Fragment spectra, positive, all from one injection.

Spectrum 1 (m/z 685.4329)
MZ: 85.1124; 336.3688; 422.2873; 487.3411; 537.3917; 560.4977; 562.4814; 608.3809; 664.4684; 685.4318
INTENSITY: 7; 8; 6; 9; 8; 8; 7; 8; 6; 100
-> The ion is C42H63NaO4P+. This ion alone may not settle the call. Elutes at 12.8 min.

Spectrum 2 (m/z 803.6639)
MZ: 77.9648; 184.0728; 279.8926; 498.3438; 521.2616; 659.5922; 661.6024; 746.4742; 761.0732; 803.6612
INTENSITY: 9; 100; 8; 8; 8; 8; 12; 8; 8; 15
assignment: -; C5H15NO4P+; -; -; -; -; -; -; -; C45H92N2O7P+ precursor
-> Probably SM 40:1;O3, C45H91N2O7P, as [M+H]+. Confidence 0.74. Elutes at 13.3 min.

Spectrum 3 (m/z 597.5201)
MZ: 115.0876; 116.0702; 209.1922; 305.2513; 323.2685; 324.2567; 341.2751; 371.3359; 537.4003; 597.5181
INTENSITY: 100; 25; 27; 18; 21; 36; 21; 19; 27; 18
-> Tentative composition C35H69N2O5+. Elutes at 12.7 min.

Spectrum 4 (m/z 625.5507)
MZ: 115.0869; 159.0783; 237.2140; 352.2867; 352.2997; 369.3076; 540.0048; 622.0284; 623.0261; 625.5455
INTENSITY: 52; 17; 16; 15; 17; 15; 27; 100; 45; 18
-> Tentative composition C37H73N2O5+. Some main peaks are unassigned, so the spectrum may be mixed. Elutes at 13.3 min.

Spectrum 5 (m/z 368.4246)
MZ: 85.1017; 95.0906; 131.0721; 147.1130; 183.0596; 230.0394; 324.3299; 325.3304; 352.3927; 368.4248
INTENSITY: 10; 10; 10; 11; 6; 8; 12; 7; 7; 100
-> The ion is C25H54N+. This scan alone may not settle the call. Elutes at 12.8 min.

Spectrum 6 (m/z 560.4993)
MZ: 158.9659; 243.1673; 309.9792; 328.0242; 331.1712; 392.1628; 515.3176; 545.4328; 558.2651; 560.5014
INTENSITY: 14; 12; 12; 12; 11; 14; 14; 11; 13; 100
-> The ion is C34H67NNaO3+. This ion alone may not settle the call. Elutes at 12.5 min.

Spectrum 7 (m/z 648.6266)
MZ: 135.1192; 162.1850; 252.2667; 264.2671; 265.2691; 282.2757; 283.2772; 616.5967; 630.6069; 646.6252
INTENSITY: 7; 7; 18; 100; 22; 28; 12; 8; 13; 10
assignment: -; -; C17H34N+; C18H34N+; -; -; -; -; -; -
-> Probably Cer 42:2;O2, C42H81NO3, as [M+H]+. Confidence 0.74. Elutes at 12.8 min.

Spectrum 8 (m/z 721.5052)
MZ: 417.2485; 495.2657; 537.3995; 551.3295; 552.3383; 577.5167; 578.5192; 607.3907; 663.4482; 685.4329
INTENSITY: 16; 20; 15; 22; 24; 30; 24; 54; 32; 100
assignment: -; C30H40O4P+; -; C34H48O4P+; -; -; -; C38H56O4P+; C42H64O4P+ loss of C2H6N2; -
-> Tentative composition C44H70N2O4P+. This ion alone may not settle the call. Confidence 0.77. Elutes at 12.8 min.

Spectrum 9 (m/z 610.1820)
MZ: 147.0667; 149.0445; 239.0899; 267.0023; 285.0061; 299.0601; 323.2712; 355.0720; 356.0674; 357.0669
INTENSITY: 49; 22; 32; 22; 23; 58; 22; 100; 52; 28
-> Reads as siloxane background ion. This scan alone may not settle the call. Confidence 0.93. Elutes at 12.5 min.

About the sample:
Source given for the study: Homo sapiens
Acquired on: maXis
Preparation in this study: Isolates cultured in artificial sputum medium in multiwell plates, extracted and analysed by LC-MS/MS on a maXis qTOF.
Material: culture
Medium: artificial sputum medium
Project: CF Strains ASM Media
